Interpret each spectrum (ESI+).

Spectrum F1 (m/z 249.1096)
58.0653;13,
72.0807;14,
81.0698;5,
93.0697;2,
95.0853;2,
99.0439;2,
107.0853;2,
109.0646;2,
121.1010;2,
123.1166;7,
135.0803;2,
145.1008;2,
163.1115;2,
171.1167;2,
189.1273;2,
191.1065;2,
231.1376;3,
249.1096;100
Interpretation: Likely formula C12H18O4 ([M+Na]+, ion C12H18NaO4+). A better scan would help confirm this. RT = 4.1 min.
Peaks: m/z 249.1096 C12H18NaO4+ precursor; m/z 191.1065 C12H15O2+ loss of H3NaO2; m/z 163.1115 C11H15O+ loss of CH3NaO3; m/z 145.1008 C11H13+; m/z 135.0803 C9H11O+; m/z 123.1166 C9H15+; m/z 121.1010 C9H13+; m/z 109.0646 C7H9O+; m/z 107.0853 C8H11+; m/z 99.0439 C5H7O2+; m/z 95.0853 C7H11+; m/z 93.0697 C7H9+; m/z 81.0698 C6H9+

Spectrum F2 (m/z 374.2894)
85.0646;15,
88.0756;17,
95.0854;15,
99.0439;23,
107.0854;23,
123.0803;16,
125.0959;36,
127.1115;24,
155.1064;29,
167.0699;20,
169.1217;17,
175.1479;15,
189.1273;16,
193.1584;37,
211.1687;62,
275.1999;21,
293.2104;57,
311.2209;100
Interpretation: Composition C20H40NO5+; not identified further. A better scan would help confirm this. RT = 4.2 min.
Peaks: m/z 311.2209 C18H31O4+ loss of C2H9NO; m/z 293.2104 C18H29O3+ loss of C2H11NO2; m/z 275.1999 C18H27O2+ loss of C2H13NO3; m/z 211.1687 C13H23O2+; m/z 193.1584 C13H21O+; m/z 189.1273 C13H17O+; m/z 175.1479 C13H19+; m/z 169.1217 C10H17O2+; m/z 167.0699 C9H11O3+; m/z 155.1064 C9H15O2+; m/z 127.1115 C8H15O+; m/z 125.0959 C8H13O+; m/z 123.0803 C8H11O+; m/z 107.0854 C8H11+; m/z 99.0439 C5H7O2+; m/z 95.0854 C7H11+; m/z 85.0646 C5H9O+

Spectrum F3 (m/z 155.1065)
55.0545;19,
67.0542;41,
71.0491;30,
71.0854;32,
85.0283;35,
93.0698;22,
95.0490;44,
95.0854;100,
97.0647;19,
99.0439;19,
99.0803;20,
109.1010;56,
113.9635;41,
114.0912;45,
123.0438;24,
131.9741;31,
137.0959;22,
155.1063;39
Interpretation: Likely formula C9H14O2 ([M+H]+, ion C9H15O2+). RT = 4.2 min.
Structure candidates for C9H14O2 [M+H]+, most likely first: 5-pent-1-enyloxolan-2-one, CCCC=CC1CCC(=O)O1 (0.13); 4-Oxo-2-nonenal, CCCCCC(=O)C=CC=O (0.05); none of these (0.82)
Peaks: m/z 155.1063 C9H15O2+ precursor; m/z 137.0959 C9H13O+ loss of H2O; m/z 109.1010 C8H13+ loss of CH2O2; m/z 99.0803 C6H11O+ loss of C3H4O; m/z 99.0439 C5H7O2+ loss of C4H8; m/z 97.0647 C6H9O+ loss of C3H6O; m/z 95.0854 C7H11+ loss of C2H4O2; m/z 95.0490 C6H7O+ loss of C3H8O; m/z 93.0698 C7H9+ loss of C2H6O2; m/z 85.0283 C4H5O2+ loss of C5H10; m/z 71.0854 C5H11+ loss of C4H4O2; m/z 71.0491 C4H7O+ loss of C5H8O; m/z 67.0542 C5H7+ loss of C4H8O2; m/z 55.0545 C4H7+

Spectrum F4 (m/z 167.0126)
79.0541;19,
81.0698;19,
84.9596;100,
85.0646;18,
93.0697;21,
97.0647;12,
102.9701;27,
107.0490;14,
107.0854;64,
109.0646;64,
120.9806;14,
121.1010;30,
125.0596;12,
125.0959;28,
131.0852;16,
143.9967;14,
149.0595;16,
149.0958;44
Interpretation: Likely calcium adduct ion: CaC5H7N2O2+. RT = 4.1 min

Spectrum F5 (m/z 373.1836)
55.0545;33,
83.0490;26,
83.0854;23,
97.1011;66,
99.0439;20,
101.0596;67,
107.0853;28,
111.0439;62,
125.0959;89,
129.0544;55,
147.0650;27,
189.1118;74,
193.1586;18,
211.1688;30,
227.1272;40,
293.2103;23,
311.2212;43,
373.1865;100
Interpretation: Fragments with one fitting formula: 147.0650 C6H11O4+, 129.0544 C6H9O3+, 125.0959 C8H13O+, 111.0439 C6H7O2+, 107.0853 C8H11+, 101.0596 C5H9O2+, 99.0439 C5H7O2+, 97.1011 C7H13+, 83.0854 C6H11+, 83.0490 C5H7O+, 55.0545 C4H7+. Formula: undetermined. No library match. RT = 4.2 min

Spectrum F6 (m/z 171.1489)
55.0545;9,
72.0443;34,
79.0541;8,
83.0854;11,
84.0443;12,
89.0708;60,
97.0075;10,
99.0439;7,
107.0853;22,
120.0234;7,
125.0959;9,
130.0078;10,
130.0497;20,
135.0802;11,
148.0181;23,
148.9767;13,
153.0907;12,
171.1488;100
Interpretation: Likely formula C9H18N2O ([M+H]+, ion C9H19N2O+). RT = 4.2 min.
Peaks: m/z 171.1488 C9H19N2O+ precursor; m/z 125.0959 C8H13O+ loss of CH6N2; m/z 107.0853 C8H11+ loss of CH8N2O; m/z 89.0708 C3H9N2O+ loss of C6H10; m/z 84.0443 C4H6NO+ loss of C5H13N; m/z 83.0854 C6H11+ loss of C3H8N2O; m/z 79.0541 C6H7+ loss of C3H12N2O; m/z 72.0443 C3H6NO+ loss of C6H13N; m/z 55.0545 C4H7+

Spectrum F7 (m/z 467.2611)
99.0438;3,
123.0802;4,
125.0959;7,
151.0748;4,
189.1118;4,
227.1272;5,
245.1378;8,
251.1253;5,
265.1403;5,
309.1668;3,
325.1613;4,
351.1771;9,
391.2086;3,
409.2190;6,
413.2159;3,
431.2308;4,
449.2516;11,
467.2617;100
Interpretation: Tentative composition C23H40NaO8+. RT = 4.2 min.
Peaks: m/z 467.2617 C23H40NaO8+ precursor; m/z 449.2516 C23H38NaO7+ loss of H2O; m/z 409.2190 C20H34NaO7+ loss of C3H6O; m/z 391.2086 C20H32NaO6+ loss of C3H8O2; m/z 351.1771 C17H28NaO6+; m/z 325.1613 C15H26NaO6+; m/z 309.1668 C15H26NaO5+; m/z 265.1403 C13H22NaO4+; m/z 251.1253 C12H20NaO4+; m/z 245.1378 C12H21O5+; m/z 227.1272 C12H19O4+; m/z 189.1118 C9H17O4+; m/z 151.0748 C9H11O2+; m/z 125.0959 C8H13O+; m/z 123.0802 C8H11O+; m/z 99.0438 C5H7O2+

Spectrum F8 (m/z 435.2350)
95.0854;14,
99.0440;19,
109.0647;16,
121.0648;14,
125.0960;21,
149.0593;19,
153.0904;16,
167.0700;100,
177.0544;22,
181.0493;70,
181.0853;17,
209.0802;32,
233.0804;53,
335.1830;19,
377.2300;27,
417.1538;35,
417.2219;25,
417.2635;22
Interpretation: Ranked ion formulas (unconfirmed): C22H36NaO7+ 0.68. Top candidate: [M+Na]+ of C22H36O7. Assuming C22H36NaO7+: peaks explained: 377.2300 C20H34NaO5+, 335.1830 C17H28NaO5+, 233.0804 C13H13O4+, 209.0802 C11H13O4+, 181.0853 C10H13O3+, 181.0493 C9H9O4+, 177.0544 C10H9O3+, 167.0700 C9H11O3+, 153.0904 C9H13O2+, 149.0593 C9H9O2+, 125.0960 C8H13O+, 121.0648 C8H9O+, 109.0647 C7H9O+, 99.0440 C5H7O2+, 95.0854 C7H11+. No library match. RT = 4.1 min

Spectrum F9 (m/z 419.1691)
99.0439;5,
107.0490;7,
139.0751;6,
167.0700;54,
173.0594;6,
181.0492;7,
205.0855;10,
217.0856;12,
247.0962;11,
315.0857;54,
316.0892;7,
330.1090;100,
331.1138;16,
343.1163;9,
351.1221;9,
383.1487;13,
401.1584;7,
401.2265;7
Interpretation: Likely syringaresinol, COc1cc(C2OCC3C(c4cc(OC)c(O)c(OC)c4)OCC23)cc(OC)c1O or a close isomer (C22H26O8, [M+H]+). RT = 4.0 min.
Structure candidates for C22H26O8 [M+H]+, most likely first: syringaresinol, COc1cc(C2OCC3C(c4cc(OC)c(O)c(OC)c4)OCC23)cc(OC)c1O (0.33); none of these (0.67)
Peaks: m/z 401.1584 C22H25O7+ loss of H2O; m/z 383.1487 C22H23O6+ loss of 2 H2O; m/z 351.1221 C21H19O5+ loss of CH8O3; m/z 343.1163 C19H19O6+ loss of C3H8O2; m/z 330.1090 C18H18O6+•; m/z 315.0857 C17H15O6+; m/z 247.0962 C14H15O4+; m/z 217.0856 C13H13O3+; m/z 205.0855 C12H13O3+; m/z 181.0492 C9H9O4+; m/z 173.0594 C11H9O2+; m/z 167.0700 C9H11O3+; m/z 139.0751 C8H11O2+; m/z 107.0490 C7H7O+; m/z 99.0439 C5H7O2+

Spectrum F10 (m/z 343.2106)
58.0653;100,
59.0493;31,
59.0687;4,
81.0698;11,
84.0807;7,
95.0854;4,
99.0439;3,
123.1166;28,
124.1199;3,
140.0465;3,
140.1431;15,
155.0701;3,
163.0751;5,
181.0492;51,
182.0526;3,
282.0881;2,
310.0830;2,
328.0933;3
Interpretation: Likely formula C18H30O6 ([M+H]+, ion C18H31O6+). A better scan would help confirm this. RT = 4.0 min.
Peaks: m/z 181.0492 C9H9O4+; m/z 163.0751 C10H11O2+; m/z 123.1166 C9H15+; m/z 81.0698 C6H9+; m/z 59.0493 C3H7O+

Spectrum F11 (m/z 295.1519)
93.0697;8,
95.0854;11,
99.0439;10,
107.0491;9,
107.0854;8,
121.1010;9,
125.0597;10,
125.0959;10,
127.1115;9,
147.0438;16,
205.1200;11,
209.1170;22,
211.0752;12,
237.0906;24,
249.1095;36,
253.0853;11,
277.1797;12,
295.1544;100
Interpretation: Precursor loses C2H6O to 249.1095. Fragments with one fitting formula: 127.1115 C8H15O+, 125.0959 C8H13O+, 125.0597 C7H9O2+, 121.1010 C9H13+, 107.0854 C8H11+, 107.0491 C7H7O+, 99.0439 C5H7O2+, 95.0854 C7H11+, 93.0697 C7H9+. Formula: undetermined. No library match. RT = 4.1 min

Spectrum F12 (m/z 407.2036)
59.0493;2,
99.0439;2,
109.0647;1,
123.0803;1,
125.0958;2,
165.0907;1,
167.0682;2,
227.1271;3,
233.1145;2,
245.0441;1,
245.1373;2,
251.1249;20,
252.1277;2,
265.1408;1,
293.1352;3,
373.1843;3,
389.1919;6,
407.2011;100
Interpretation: Likely formula C20H32O7 ([M+Na]+, ion C20H32NaO7+). RT = 4.2 min.
Peaks: m/z 407.2011 C20H32NaO7+ precursor; m/z 389.1919 C20H30NaO6+ loss of H2O; m/z 293.1352 C14H22NaO5+; m/z 265.1408 C13H22NaO4+; m/z 251.1249 C12H20NaO4+; m/z 245.1373 C12H21O5+; m/z 233.1145 C12H18NaO3+; m/z 227.1271 C12H19O4+; m/z 167.0682 C7H12NaO3+; m/z 165.0907 C10H13O2+; m/z 125.0958 C8H13O+; m/z 123.0803 C8H11O+; m/z 109.0647 C7H9O+; m/z 99.0439 C5H7O2+; m/z 59.0493 C3H7O+

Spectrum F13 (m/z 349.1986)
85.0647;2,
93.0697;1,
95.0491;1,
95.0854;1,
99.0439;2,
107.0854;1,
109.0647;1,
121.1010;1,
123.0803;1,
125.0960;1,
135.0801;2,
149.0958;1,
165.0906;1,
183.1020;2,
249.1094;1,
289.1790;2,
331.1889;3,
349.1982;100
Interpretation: Tentative composition C18H30NaO5+. A better scan would help confirm this. RT = 4.0 min.
Peaks: m/z 349.1982 C18H30NaO5+ precursor; m/z 289.1790 C18H25O3+ loss of H5NaO2; m/z 249.1094 C12H18NaO4+; m/z 183.1020 C10H15O3+; m/z 165.0906 C10H13O2+; m/z 149.0958 C10H13O+; m/z 135.0801 C9H11O+; m/z 125.0960 C8H13O+; m/z 123.0803 C8H11O+; m/z 121.1010 C9H13+; m/z 109.0647 C7H9O+; m/z 107.0854 C8H11+; m/z 99.0439 C5H7O2+; m/z 95.0854 C7H11+; m/z 95.0491 C6H7O+; m/z 93.0697 C7H9+; m/z 85.0647 C5H9O+

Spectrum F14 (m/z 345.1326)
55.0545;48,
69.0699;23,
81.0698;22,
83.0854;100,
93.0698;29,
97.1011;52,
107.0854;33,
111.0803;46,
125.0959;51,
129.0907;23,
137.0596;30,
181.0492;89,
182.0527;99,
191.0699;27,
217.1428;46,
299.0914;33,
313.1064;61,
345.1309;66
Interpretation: Likely formula C19H20O6 ([M+H]+, ion C19H21O6+). RT = 4.1 min.
Peaks: m/z 345.1309 C19H21O6+ precursor; m/z 313.1064 C18H17O5+ loss of CH4O; m/z 299.0914 C17H15O5+ loss of C2H6O; m/z 191.0699 C11H11O3+; m/z 181.0492 C9H9O4+; m/z 137.0596 C8H9O2+; m/z 129.0907 C7H13O2+; m/z 125.0959 C8H13O+; m/z 111.0803 C7H11O+; m/z 107.0854 C8H11+; m/z 97.1011 C7H13+; m/z 93.0698 C7H9+; m/z 83.0854 C6H11+; m/z 81.0698 C6H9+; m/z 69.0699 C5H9+; m/z 55.0545 C4H7+

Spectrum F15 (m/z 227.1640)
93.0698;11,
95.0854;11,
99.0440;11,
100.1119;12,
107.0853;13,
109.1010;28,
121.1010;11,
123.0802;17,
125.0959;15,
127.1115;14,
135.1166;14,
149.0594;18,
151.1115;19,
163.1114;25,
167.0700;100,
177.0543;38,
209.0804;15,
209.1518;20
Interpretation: Likely formula C13H22O3 ([M+H]+, ion C13H23O3+). RT = 4.2 min

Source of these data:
Source given for the study: built environment
Mass spectrometer: Q Exactive
Study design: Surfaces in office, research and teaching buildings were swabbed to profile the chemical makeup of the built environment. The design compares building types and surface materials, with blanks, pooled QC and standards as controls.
Method: C18 positive ESI Q Exactive Plus
Material: wood surface swab
Extract: 50% ethanol
Surface location: couch_Rarmrest
Setting: teaching building
Data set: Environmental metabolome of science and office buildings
Tags: built environment
